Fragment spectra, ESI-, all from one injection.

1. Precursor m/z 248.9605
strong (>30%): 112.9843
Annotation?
Reads as salt cluster ion (C4O4F6Na-). (p = 0.97). Observed at 1.5 min. Collision energy 30.

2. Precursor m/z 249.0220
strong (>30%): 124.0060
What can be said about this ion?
Best ion formula, uncertain: C4H13N2O6S2-. Another ion of the same compound would help confirm this. (p = 0.73). Observed at 1.4 min. Collision energy 30.
Peak formulas, by exact mass: 124.0060 C2H6NO3S- loss of C2H7NO3S

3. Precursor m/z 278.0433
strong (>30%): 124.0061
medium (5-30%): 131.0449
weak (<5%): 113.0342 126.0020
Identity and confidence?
Ranked ion formulas (unconfirmed): C8H12N3O6S- (100% of fragment height). Top candidate: [M-H]- of C8H13N3O6S. Under C8H12N3O6S-: fragments: 131.0449 C4H7N2O3-, 124.0061 C2H6NO3S-. Observed at 1.5 min. Collision energy 30.

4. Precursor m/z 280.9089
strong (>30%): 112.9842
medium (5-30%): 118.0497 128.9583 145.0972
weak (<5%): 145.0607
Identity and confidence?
Reads as salt cluster ion (C4H4O8NaK2-). (p = 0.94). Observed at 1.5 min. Collision energy 30.

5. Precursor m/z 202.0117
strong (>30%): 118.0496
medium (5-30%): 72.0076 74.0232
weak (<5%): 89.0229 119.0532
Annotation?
By mass alone: 74.0232 C2H4NO2-, 72.0076 C2H2NO2-. Observed at 1.5 min. Collision energy 30.

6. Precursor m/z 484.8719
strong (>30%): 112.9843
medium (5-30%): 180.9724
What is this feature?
Likely inorganic or metal-containing ion. (p = 0.80). Observed at 1.5 min. Collision energy 30.

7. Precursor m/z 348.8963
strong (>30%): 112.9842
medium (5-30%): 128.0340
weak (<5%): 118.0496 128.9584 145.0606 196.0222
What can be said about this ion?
Reads as salt cluster ion (C5H3O8F3NaK2-). (p = 0.91). Observed at 1.5 min. Collision energy 30.

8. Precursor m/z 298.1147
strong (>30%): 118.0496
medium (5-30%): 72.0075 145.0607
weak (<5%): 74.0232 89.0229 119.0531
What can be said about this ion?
Ion C10H20NO9-, likely [M+HCOO]- of C9H19NO7; structure open. (p = 0.74). Observed at 1.5 min. Collision energy 30.
Peak formulas, by exact mass: 72.0075 C2H2NO2-; 74.0232 C2H4NO2-; 118.0496 C4H8NO3- loss of C6H12O6
Structure candidates for C9H19NO7 [M+HCOO]-, most likely first: 16% CC(O)C(N)C(=O)OCC(O)C(O)C(O)CO (in silico); 84% not listed

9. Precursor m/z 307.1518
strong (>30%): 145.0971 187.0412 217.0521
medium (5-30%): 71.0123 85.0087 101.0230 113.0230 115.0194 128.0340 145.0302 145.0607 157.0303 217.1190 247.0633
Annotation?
Likely fructosyl-lysine, NC(CCCCNCC(=O)C(O)C(O)C(O)CO)C(=O)O (C12H24N2O7, [M-H]-). Class: Carboxylic acids and derivatives. A better scan would help confirm this. (p = 0.74) The spectrum may be mixed. Observed at 1.5 min. Collision energy 30.
Peak formulas, by exact mass: 71.0123 C3H3O2-; 101.0230 C4H5O3-; 113.0230 C5H5O3- loss of C7H18N2O4; 128.0340 C5H6NO3- loss of C7H17NO4; 145.0607 C5H9N2O3- loss of C7H14O4; 145.0971 C6H13N2O2- (piece *NCCCCC(N)C(=O)O); 217.1190 C9H17N2O4- (piece *C(O)C(=O)CNCCCCC(N)C(=O)O)
Structure candidates for C12H24N2O7 [M-H]-, most likely first: 74% fructosyl-lysine, NC(CCCCNCC(=O)C(O)C(O)C(O)CO)C(=O)O; 26% not listed

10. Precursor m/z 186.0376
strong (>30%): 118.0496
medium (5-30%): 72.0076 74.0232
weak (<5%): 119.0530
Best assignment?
Likely threonine, CC(O)C(N)C(=O)O (C4H9NO3, [M-H+HCOONa]-). Another ion of the same compound would help confirm this. (p = 0.79). Observed at 1.5 min. Collision energy 30.
Peak formulas, by exact mass: 74.0232 C2H4NO2- glycinate; 118.0496 C4H8NO3- loss of CHNaO2

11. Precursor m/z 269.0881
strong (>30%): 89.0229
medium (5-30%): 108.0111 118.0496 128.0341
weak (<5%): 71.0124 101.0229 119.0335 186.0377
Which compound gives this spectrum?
Ion formula C9H17O9-; adduct and structure open. A better scan would help confirm this. (p = 0.97). Observed at 1.5 min. Collision energy 30.
Peak formulas, by exact mass: 89.0229 C3H5O3- loss of C6H12O6
Structure candidates, most likely first: 14% [(2S,3S,4R)-2,3,4,5-tetrahydroxypentyl] 2-hydroxypropanoate, CC(O)C(=O)OCC(O)C(O)C(O)CO as [M+HCOO]-; 8% CC(O)C(=O)OC(O)C(O)C(O)C(O)C(O)CO as [M-H]-; 78% not listed

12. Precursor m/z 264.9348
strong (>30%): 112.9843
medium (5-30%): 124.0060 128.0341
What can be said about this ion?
Likely inorganic or metal-containing ion. (p = 0.80). Observed at 1.5 min. Collision energy 30.

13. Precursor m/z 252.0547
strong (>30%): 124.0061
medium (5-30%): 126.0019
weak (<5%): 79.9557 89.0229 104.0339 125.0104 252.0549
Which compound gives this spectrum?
Ion C8H14NO6S-, likely [M-H]- of C8H15NO6S; structure open. A better scan would help confirm this. (p = 0.88). Observed at 1.4 min. Collision energy 30.
Peak formulas, by exact mass: 124.0061 C2H6NO3S- loss of C6H8O3; 252.0549 precursor

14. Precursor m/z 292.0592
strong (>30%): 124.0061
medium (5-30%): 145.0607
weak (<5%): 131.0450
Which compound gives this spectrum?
Ranked ion formulas (unconfirmed): C9H14N3O6S- (100% of fragment height). Top candidate: [M-H]- of C9H15N3O6S. Under C9H14N3O6S-: fragments: 145.0607 C5H9N2O3-, 124.0061 C2H6NO3S-. Observed at 1.5 min. Collision energy 30.

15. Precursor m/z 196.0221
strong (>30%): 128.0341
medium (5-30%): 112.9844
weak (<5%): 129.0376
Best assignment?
Best ion formula, uncertain: C8H6NO5-. (p = 0.70). Observed at 1.5 min. Collision energy 30.
Structure candidates, most likely first: 13% (2-nitrophenoxy)acetic acid, O=C(O)COc1ccccc1[N+](=O)[O-] as [M-H]-; 4% 2-Nitrobenzaldehyde, O=Cc1ccccc1[N+](=O)[O-] as [M+HCOO]-; 83% not listed

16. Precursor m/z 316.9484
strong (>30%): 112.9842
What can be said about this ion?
Reads as salt cluster ion (C5H5O10Na4-). (p = 0.91). Observed at 1.5 min. Collision energy 30.

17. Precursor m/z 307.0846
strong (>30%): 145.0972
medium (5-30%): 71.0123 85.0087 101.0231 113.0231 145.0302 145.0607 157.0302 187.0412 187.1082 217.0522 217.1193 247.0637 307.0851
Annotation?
Best ion formula, uncertain: C12H19O7S-. This spectrum alone may not be enough to confirm it. Much of the strong signal is not assigned to this ion. Observed at 1.6 min. Collision energy 30.

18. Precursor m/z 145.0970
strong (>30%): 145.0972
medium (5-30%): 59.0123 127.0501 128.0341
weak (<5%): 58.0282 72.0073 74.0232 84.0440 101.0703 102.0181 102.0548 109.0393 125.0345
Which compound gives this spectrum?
Ion formula C6H13N2O2-; adduct and structure open. A better scan would help confirm this. Observed at 1.5 min. Collision energy 30.

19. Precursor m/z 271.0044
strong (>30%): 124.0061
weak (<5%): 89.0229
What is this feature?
Best ion formula, uncertain: C4H12N2NaO6S2-. Another ion of the same compound would help confirm this. (p = 0.82). Observed at 1.4 min. Collision energy 30.
Peak formulas, by exact mass: 124.0061 C2H6NO3S- loss of C2H6NNaO3S

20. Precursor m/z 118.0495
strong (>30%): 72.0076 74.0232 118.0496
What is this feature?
Likely threonine, CC(O)C(N)C(=O)O (C4H9NO3, [M-H]-). (p = 0.86). Observed at 1.5 min. Collision energy 30.
Peak formulas, by exact mass: 72.0076 C2H2NO2- loss of C2H6O; 74.0232 C2H4NO2- glycinate; 118.0496 precursor
Structure candidates for C4H9NO3 [M-H]-, most likely first: 86% threonine, CC(O)C(N)C(=O)O; 6% 2,3-dihydroxybutanamide, CC(O)C(O)C(N)=O; 8% not listed

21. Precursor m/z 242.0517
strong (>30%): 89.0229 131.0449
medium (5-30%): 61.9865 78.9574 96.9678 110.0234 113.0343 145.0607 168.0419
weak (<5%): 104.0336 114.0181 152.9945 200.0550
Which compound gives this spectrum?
By mass alone: 89.0229 C3H5O3-. Observed at 1.5 min. Collision energy 30.

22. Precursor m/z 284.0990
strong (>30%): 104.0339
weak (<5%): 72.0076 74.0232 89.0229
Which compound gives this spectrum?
Ion C9H18NO9-, likely [M-H]- of C9H19NO9; structure open. (p = 0.84). Observed at 1.4 min. Collision energy 30.
Peak formulas, by exact mass: 104.0339 C3H6NO3- loss of C6H12O6
Structure candidates, most likely first: 16% NC(CO)C(=O)OC(O)C(O)C(O)C(O)C(O)CO as [M-H]- (in silico); 7% NC(CO)C(=O)OCC(O)C(O)C(O)CO as [M+HCOO]-; 77% not listed

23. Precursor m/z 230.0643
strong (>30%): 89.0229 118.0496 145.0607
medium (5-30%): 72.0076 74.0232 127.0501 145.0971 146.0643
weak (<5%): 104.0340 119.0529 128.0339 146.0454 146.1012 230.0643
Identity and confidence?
Best ion formula, uncertain: C7H13NNaO6-. Another ion of the same compound would help confirm this. (p = 0.58). Observed at 1.5 min. Collision energy 30.
Peak formulas, by exact mass: 74.0232 C2H4NO2- loss of C5H9NaO4; 89.0229 C3H5O3- loss of C4H8NNaO3; 118.0496 C4H8NO3- loss of C3H5NaO3; 230.0643 precursor

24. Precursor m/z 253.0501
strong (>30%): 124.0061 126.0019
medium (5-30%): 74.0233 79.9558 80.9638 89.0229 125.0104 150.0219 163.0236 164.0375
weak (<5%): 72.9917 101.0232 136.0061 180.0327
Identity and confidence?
Losses from the precursor: C5H7NO3 to 124.0061. By mass alone: 89.0229 C3H5O3-, 74.0233 C2H4NO2-. Ranked ion formulas (unconfirmed): C7H13N2O6S- (94% of fragment height). The spectrum may be mixed. Observed at 1.4 min. Collision energy 30.

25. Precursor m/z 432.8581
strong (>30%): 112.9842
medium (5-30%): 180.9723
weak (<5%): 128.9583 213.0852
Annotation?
Likely inorganic or metal-containing ion. (p = 0.80). Observed at 1.5 min. Collision energy 30.

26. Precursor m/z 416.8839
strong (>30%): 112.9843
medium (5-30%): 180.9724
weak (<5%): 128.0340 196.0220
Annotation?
Likely inorganic or metal-containing ion. (p = 0.80). Observed at 1.5 min. Collision energy 30.

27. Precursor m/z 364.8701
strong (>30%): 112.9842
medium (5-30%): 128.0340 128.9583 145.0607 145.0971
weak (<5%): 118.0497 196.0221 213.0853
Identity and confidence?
Likely inorganic or metal-containing ion. (p = 0.80). Observed at 1.5 min. Collision energy 30.

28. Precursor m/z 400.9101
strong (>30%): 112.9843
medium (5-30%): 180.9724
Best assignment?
Reads as salt cluster ion (C6H6O12Na4K-). (p = 0.96). Observed at 1.5 min. Collision energy 30.

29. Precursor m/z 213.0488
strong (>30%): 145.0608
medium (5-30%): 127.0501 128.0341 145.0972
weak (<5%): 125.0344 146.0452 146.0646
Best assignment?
Ion C6H10N2NaO5-, likely [M-H+HCOONa]- of C5H10N2O3; structure open. Another ion of the same compound would help confirm this. (p = 0.84). Observed at 1.5 min. Collision energy 30.
Peak formulas, by exact mass: 127.0501 C5H7N2O2- loss of CH3NaO3; 128.0341 C5H6NO3- loss of CH4NNaO2; 145.0608 C5H9N2O3- loss of CHNaO2

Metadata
Species: Mus musculus
Acquired on: Thermo Q Exactive Orbitrap
Study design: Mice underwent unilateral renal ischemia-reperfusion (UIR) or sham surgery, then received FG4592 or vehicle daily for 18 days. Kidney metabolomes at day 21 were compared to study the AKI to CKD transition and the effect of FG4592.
Strain: C57BL/6
Time: day 21 after surgery
Material: kidney
Method: negative mode
Treatment: unilateral ischemia-reperfusion (UIR)
Project: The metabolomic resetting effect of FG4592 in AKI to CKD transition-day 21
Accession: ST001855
